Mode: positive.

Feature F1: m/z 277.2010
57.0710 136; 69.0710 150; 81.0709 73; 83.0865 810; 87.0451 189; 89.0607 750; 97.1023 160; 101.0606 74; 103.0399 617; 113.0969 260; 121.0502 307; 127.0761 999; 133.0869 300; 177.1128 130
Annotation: By mass alone: 133.0869 C6H13O3+, 113.0969 C7H13O+, 103.0399 C4H7O3+, 101.0606 C5H9O2+, 97.1023 C7H13+, 89.0607 C4H9O2+, 87.0451 C4H7O2+, 83.0865 C6H11+, 81.0709 C6H9+, 69.0710 C5H9+. It comes off at 135 s.

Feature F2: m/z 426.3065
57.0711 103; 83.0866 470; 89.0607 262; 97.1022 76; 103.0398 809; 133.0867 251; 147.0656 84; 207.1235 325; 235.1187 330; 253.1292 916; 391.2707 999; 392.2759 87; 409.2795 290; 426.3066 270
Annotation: By mass alone: 133.0867 C6H13O3+, 103.0398 C4H7O3+, 97.1022 C7H13+, 89.0607 C4H9O2+, 83.0866 C6H11+. It comes off at 136 s.

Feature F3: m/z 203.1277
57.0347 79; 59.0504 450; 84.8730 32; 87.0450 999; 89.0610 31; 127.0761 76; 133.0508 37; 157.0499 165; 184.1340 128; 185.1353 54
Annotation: By mass alone: 127.0761 C7H11O2+, 87.0450 C4H7O2+. It comes off at 135 s.

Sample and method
Species: Mycobacterium_sp
MS platform: Q Exactive
Preparation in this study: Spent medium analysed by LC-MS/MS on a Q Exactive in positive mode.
This injection: material: spent medium; method: Q Exactive, positive mode, LC-MS/MS; treatment: bacterial isolate incubation in plant exudates; strain: URHB0044
Data set: Avena isolates exudates uptake
Keywords: Avena, isolates, exudates, uptake
